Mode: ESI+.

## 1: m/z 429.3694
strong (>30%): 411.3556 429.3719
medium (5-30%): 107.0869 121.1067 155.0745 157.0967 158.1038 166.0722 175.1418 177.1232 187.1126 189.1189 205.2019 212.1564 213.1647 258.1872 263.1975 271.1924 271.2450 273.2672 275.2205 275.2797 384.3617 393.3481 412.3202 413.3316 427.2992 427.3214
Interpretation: Ion formula probably C29H49O2+. This scan alone may not settle the call. RT 7.4 min.

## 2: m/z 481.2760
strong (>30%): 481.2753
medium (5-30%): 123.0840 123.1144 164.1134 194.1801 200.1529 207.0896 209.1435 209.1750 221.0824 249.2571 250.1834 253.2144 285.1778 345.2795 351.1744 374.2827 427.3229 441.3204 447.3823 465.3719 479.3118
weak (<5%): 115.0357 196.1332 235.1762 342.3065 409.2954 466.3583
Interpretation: Composition C24H42NaO8+; not identified further. This ion alone may not settle the call. RT 7.5 min.

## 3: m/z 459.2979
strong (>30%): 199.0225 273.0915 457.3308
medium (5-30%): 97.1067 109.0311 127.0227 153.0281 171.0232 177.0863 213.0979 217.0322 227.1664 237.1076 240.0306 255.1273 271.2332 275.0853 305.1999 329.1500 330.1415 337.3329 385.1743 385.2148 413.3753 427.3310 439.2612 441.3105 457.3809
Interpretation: Ion formula probably C24H43O8+. This scan alone may not settle the call. Some main peaks are unassigned, so the spectrum may be mixed. RT 7.5 min.

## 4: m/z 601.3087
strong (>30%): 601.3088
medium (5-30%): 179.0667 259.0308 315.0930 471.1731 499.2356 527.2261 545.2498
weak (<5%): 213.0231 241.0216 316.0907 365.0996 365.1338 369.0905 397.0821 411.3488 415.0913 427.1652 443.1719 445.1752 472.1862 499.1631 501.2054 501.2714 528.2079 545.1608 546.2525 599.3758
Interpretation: Ion formula probably C28H51NaO10P+. This scan alone may not settle the call. RT 7.5 min.

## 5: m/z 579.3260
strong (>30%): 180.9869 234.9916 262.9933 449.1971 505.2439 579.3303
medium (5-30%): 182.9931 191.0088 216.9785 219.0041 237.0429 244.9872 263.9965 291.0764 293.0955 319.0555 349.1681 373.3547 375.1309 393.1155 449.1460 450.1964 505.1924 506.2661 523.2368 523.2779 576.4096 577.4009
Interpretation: Ion formula probably C28H52O10P+. This scan alone may not settle the call. RT 7.5 min.

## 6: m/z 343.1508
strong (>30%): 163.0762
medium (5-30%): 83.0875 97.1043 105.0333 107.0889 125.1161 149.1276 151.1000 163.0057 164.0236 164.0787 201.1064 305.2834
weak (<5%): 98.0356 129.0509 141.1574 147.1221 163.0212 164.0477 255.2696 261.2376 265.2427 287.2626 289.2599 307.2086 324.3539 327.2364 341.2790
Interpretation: [M+H]+ of C20H22O5; probably Di(propylene glycol) dibenzoate, CC(COCC(C)OC(=O)c1ccccc1)OC(=O)c1ccccc1 or a near isomer. (p = 0.75). RT 7.5 min.
Possible structures for C20H22O5 [M+H]+ (probability): Di(propylene glycol) dibenzoate, CC(COCC(C)OC(=O)c1ccccc1)OC(=O)c1ccccc1, p=43%; 3-(2-benzoyloxypropoxy)propyl benzoate, CC(COCCCOC(=O)c1ccccc1)OC(=O)c1ccccc1, p=4%; something else, p=53%
Annotated peaks: 163.0762 C10H11O2+; 105.0333 C7H5O+

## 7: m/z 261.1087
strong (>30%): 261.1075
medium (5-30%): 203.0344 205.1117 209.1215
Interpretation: Ion formula probably C13H18NaO4+. This ion alone may not settle the call. RT 7.6 min.

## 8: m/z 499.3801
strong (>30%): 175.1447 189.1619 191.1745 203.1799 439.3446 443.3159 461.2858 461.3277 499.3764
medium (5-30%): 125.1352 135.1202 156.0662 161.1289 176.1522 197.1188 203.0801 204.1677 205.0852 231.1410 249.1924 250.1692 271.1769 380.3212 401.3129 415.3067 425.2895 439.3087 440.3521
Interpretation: Ion formula probably C32H51O4+. This scan alone may not settle the call. Some main peaks are unassigned, so the spectrum may be mixed. RT 7.6 min.

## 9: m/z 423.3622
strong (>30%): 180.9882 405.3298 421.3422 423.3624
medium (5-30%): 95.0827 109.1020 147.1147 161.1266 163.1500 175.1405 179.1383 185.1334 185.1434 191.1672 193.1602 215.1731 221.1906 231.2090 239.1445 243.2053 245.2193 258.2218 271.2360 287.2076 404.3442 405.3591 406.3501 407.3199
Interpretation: Ion formula probably C30H47O+. This ion alone may not settle the call. Some main peaks are unassigned, so the spectrum may be mixed. RT 7.6 min.

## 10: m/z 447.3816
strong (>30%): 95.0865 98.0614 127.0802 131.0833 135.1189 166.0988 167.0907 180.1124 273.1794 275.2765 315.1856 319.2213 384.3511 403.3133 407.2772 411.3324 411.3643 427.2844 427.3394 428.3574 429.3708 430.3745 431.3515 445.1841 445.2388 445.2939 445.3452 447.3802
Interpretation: Ion formula probably C29H51O3+. Some main peaks are unassigned, so the spectrum may be mixed. RT 7.6 min.

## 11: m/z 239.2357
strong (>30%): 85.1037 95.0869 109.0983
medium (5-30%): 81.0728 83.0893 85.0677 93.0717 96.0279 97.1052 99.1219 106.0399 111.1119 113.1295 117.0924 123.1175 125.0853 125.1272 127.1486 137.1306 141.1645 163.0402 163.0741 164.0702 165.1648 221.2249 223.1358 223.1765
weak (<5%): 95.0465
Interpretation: Composition C16H31O+; not identified further. This scan alone may not settle the call. Some main peaks are unassigned, so the spectrum may be mixed. RT 7.6 min.

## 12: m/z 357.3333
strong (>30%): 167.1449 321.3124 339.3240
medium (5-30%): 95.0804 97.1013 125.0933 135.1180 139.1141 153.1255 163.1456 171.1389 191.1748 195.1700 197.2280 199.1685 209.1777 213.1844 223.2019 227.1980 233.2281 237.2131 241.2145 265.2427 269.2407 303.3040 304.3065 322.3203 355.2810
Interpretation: Ion formula probably C22H45O3+. This scan alone may not settle the call. (p = 0.80). RT 7.6 min.
Annotated peaks: 339.3240 C22H43O2+ (H2O lost); 321.3124 C22H41O+ (2 H2O lost); 303.3040 C22H39+ (3 H2O lost); 241.2145 C15H29O2+; 213.1844 C13H25O2+; 199.1685 C12H23O2+; 197.2280 C14H29+; 171.1389 C10H19O2+; 167.1449 C11H19O+; 135.1180 C10H15+; 97.1013 C7H13+

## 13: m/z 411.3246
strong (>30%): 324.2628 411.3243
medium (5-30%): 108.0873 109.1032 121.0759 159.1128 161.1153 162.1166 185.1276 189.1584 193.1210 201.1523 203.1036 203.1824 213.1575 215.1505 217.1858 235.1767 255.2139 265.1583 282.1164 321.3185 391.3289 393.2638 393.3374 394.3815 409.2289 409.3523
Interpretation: Ion formula probably C28H43O2+. This scan alone may not settle the call. Some main peaks are unassigned, so the spectrum may be mixed. RT 7.6 min.

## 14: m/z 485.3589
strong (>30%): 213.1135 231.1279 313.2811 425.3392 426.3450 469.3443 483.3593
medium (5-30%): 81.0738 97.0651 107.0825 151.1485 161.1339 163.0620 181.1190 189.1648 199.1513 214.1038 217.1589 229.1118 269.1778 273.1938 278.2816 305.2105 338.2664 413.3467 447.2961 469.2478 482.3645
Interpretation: Precursor loses C2H4O2 to 425.3392. Fragments with one fitting formula: 151.1485 C11H19+. Formula: undetermined. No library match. RT 7.6 min.

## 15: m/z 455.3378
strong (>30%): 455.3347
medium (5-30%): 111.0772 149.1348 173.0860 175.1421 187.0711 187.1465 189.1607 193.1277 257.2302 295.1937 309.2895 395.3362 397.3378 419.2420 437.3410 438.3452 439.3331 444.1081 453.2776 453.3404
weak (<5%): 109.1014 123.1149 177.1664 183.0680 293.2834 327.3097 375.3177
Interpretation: Ion formula probably C24H48NaO6+. This ion alone may not settle the call. RT 7.7 min.

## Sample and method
Sample origin: Homo sapiens
Instrument: maXis
Clinical group: deceased
Extract: 80% methanol
Material: skin swab
Method: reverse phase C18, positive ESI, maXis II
Treatment: decomposition of donor body outdoors
Title: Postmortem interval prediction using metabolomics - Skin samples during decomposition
